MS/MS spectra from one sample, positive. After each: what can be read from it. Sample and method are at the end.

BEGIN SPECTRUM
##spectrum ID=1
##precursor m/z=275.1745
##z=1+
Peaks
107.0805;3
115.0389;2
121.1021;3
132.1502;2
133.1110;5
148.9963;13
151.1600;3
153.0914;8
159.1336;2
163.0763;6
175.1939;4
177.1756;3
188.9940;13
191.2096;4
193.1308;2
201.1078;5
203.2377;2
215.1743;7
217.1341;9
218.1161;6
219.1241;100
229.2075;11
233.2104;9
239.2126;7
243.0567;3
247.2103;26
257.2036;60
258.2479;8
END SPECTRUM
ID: Ion formula probably C16H23N2O2+. A better scan would help confirm this. RT 7.3 min.

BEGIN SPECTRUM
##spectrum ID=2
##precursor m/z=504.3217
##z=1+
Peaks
128.1069;8
140.1435;7
141.1470;3
319.1098;7 [C17H20O4P+ (loss of C12H27N)]
375.1719;100 [C21H28O4P+ (loss of C8H19N)]
376.2568;3
377.2624;5
431.2339;63 [C25H36O4P+ (loss of C4H11N)]
487.2971;18 [C29H44O4P+ (loss of NH3)]
END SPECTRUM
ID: Ion formula probably C29H47NO4P+. RT 7.4 min.
Chance of each structure for C29H43O4P [M+NH4]+: 47% CC(C)(C)c1cc2c(c(C(C)(C)C)c1)OP(=O)(O)Oc1c(cc(C(C)(C)C)cc1C(C)(C)C)C2 | 53% not listed

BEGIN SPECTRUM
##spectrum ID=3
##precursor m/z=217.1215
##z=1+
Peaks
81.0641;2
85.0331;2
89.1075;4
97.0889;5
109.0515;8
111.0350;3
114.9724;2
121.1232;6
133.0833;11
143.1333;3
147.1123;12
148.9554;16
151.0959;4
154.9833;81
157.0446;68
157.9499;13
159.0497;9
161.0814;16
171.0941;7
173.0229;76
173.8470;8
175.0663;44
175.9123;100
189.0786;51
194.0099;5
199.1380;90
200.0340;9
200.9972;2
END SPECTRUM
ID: Ion formula probably C14H17O2+. A better scan would help confirm this. Some main peaks are unassigned, so the spectrum may be mixed. RT 7.6 min.

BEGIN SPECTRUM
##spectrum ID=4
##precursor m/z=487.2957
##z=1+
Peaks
319.1093;18 [C17H20O4P+ (loss of C12H24)]
375.1720;100 [C21H28O4P+ (loss of C8H16)]
431.2342;14 [C25H36O4P+ (loss of C4H8)]
END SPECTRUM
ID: [M+H]+ of C29H43O4P; best candidate, uncertain: CC(C)(C)c1cc2c(c(C(C)(C)C)c1)OP(=O)(O)Oc1c(cc(C(C)(C)C)cc1C(C)(C)C)C2. Likely class: Organic phosphoric acids and derivatives. RT 7.8 min.
Chance of each structure for C29H43O4P [M+H]+: 53% CC(C)(C)c1cc2c(c(C(C)(C)C)c1)OP(=O)(O)Oc1c(cc(C(C)(C)C)cc1C(C)(C)C)C2 | 4% CC(C)(C)c1ccc2c(C(C)(C)C)c1Cc1c(C(C)(C)C)ccc(c1C(C)(C)C)OP(=O)(O)O2 | 4% COP1(=O)Oc2c(cc(C(C)(C)C)cc2C(C)(C)C)-c2cc(C(C)(C)C)cc(C(C)(C)C)c2O1 | 4% CC(C)(C)c1cc2c(c(C(C)(C)C)c1)Cc1c(cc(C(C)(C)C)cc1C(C)(C)C)OP(=O)(O)O2 | 35% not listed

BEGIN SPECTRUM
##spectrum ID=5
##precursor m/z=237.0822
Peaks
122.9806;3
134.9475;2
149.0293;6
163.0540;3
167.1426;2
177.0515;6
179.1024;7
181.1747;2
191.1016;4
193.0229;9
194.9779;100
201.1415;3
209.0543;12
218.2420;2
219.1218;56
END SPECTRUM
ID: Probably not a sample metabolite as such: calcium adduct ion, CaC8H21O3S+. A better scan would help confirm this. RT 7.9 min.

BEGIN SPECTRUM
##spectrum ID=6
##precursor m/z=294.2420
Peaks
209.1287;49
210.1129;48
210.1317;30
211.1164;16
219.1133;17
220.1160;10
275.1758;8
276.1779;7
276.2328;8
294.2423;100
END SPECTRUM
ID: Ion formula probably C18H32NO2+. A better scan would help confirm this. RT 7.9 min.

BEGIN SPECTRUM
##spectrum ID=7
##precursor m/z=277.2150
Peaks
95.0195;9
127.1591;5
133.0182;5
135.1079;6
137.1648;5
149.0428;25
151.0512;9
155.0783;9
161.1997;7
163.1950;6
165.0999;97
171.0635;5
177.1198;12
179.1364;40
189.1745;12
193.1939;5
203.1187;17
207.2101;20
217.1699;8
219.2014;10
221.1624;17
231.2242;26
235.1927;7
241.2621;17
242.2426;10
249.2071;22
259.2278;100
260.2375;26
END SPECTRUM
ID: Composition C18H29O2+; not identified further. A better scan would help confirm this. Some main peaks are unassigned, so the spectrum may be mixed. RT 8.0 min.

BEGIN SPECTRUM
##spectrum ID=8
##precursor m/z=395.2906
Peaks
377.2628;3
378.2657;100 [C23H32N5+ (loss of NH3)]
END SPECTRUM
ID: Ion formula probably C23H35N6+. A better scan would help confirm this. RT 8.1 min.

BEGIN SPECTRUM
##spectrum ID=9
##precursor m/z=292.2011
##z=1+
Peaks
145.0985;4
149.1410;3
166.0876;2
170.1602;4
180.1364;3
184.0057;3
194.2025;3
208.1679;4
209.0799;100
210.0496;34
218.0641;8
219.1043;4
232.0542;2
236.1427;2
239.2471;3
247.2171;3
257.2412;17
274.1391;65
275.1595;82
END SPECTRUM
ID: Composition C16H26N3O2+; not identified further. A better scan would help confirm this. Some main peaks are unassigned, so the spectrum may be mixed. RT 8.2 min.

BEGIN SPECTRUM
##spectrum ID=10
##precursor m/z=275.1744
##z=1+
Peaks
148.9906;5
165.0352;2
191.1742;3
215.1438;3
218.1877;6
219.1494;100 [C13H19N2O+ (loss of C3H4O)]
229.1572;4
247.2068;4
257.1640;18 [C16H21N2O+ (loss of H2O)]
258.2192;2
END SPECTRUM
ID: C16H23N2O2+; most likely C16H22N2O2 as [M+H]+. No structure assigned. RT 8.3 min.

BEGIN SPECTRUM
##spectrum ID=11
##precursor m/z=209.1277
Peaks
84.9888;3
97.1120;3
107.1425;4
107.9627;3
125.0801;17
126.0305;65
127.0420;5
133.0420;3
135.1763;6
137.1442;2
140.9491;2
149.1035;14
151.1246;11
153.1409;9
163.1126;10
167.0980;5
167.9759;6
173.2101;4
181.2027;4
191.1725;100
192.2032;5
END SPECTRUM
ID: Ion formula probably C11H17N2O2+. Some main peaks are unassigned, so the spectrum may be mixed. RT 8.4 min.

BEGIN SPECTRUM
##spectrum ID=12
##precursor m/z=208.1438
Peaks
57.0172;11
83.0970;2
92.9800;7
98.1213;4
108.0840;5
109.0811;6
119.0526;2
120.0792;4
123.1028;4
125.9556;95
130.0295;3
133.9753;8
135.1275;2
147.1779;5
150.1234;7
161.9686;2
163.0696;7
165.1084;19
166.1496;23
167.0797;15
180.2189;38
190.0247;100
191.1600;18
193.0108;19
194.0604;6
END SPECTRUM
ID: Composition C11H18N3O+; not identified further. A better scan would help confirm this. Some main peaks are unassigned, so the spectrum may be mixed. RT 8.4 min.

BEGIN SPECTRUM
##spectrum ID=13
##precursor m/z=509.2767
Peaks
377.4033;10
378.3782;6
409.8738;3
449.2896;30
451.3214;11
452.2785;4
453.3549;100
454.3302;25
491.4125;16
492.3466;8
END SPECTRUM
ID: Ion formula probably C29H43NaO4P+. This ion alone may not settle the call. RT 8.4 min.

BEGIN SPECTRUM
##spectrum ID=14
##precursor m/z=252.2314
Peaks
95.0854;34 [C7H11+ (loss of C9H19NO)]
97.1011;13 [C7H13+ (loss of C9H17NO)]
100.0755;7 [C5H10NO+ (loss of C11H20)]
107.0855;9 [C8H11+ (loss of C8H19NO)]
109.1010;26 [C8H13+ (loss of C8H17NO)]
114.0914;12 [C6H12NO+ (loss of C10H18)]
117.0698;13 [C9H9+ (loss of C7H21NO)]
119.0857;10 [C9H11+ (loss of C7H19NO)]
121.1012;15 [C9H13+ (loss of C7H17NO)]
123.1168;21 [C9H15+ (loss of C7H15NO)]
128.1069;8 [C7H14NO+ (loss of C9H16)]
133.1013;21 [C10H13+ (loss of C6H17NO)]
135.1170;19 [C10H15+ (loss of C6H15NO)]
137.1325;20 [C10H17+ (loss of C6H13NO)]
139.1117;7 [C9H15O+ (loss of C7H15N)]
142.1229;9 [C8H16NO+ (loss of C8H14)]
147.1169;19
149.1326;8 [C11H17+ (loss of C5H13NO)]
151.1482;18 [C11H19+ (loss of C5H11NO)]
156.1385;8 [C9H18NO+ (loss of C7H12)]
161.1326;18
175.1483;10 [C13H19+ (loss of C3H11NO)]
191.1797;7 [C14H23+ (loss of C2H7NO)]
193.1956;16 [C14H25+ (loss of C2H5NO)]
217.1953;100 [C16H25+ (loss of H2O + NH3)]
220.1123;27
235.2058;77 [C16H27O+ (loss of NH3)]
252.2322;84 [C16H30NO+ (precursor)]
END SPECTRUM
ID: C16H30NO+; most likely C16H29NO as [M+H]+. No structure assigned. Likely class: Fatty Acyls. RT 8.5 min.

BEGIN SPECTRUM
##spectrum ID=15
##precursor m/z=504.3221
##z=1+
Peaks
319.1093;6 [C17H20O4P+ (loss of C12H27N)]
375.1723;100 [C21H28O4P+ (loss of C8H19N)]
431.2344;67 [C25H36O4P+ (loss of C4H11N)]
487.2972;19 [C29H44O4P+ (loss of NH3)]
END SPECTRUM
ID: Ion formula probably C29H47NO4P+. RT 8.5 min.
Chance of each structure for C29H43O4P [M+NH4]+: 47% CC(C)(C)c1cc2c(c(C(C)(C)C)c1)OP(=O)(O)Oc1c(cc(C(C)(C)C)cc1C(C)(C)C)C2 | 53% not listed

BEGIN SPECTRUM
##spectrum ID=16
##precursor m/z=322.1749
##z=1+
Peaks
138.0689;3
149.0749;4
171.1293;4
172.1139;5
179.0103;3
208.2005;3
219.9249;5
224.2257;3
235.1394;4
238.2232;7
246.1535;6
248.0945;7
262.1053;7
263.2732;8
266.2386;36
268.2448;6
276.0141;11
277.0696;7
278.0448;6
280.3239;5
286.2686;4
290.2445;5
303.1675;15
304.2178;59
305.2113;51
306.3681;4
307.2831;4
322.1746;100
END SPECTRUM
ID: Ion formula probably C16H24N3O4+. A better scan would help confirm this. Some main peaks are unassigned, so the spectrum may be mixed. RT 8.6 min.

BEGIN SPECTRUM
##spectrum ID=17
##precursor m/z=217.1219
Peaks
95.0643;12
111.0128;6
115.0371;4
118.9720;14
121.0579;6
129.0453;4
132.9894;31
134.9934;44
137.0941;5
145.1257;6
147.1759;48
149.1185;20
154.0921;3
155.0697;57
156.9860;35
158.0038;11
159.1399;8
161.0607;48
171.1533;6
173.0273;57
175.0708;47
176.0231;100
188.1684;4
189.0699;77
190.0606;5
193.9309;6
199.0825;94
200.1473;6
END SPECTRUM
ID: Composition C14H17O2+; not identified further. A better scan would help confirm this. Some main peaks are unassigned, so the spectrum may be mixed. RT 8.7 min.

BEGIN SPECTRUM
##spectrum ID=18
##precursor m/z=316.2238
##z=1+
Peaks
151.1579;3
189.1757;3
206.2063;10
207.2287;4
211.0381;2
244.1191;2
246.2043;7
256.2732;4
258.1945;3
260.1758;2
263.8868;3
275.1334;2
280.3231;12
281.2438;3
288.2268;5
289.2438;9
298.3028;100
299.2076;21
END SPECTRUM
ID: Composition C18H31NNaO2+; not identified further. This ion alone may not settle the call. RT 8.8 min.

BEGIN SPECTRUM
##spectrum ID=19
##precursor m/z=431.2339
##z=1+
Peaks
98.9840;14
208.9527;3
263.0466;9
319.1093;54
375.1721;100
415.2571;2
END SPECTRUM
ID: Candidate ion formulas, none certain: C25H36O4P+ (score 0.15, explains 81%). Precursor loses C4H8 to 375.1721. RT 8.8 min.

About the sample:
Organism or sample type: Homo sapiens
Mass spectrometer: LTQ Orbitrap Velos
Preparation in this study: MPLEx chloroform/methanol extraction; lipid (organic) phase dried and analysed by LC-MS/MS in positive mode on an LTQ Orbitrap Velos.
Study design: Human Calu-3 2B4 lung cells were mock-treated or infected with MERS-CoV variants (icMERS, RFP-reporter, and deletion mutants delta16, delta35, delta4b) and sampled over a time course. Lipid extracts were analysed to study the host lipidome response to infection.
Sample metadata: time: 7 hours; material: Calu-3 2B4 cells; treatment: mock infection; method: lipidomics, positive mode
Dataset: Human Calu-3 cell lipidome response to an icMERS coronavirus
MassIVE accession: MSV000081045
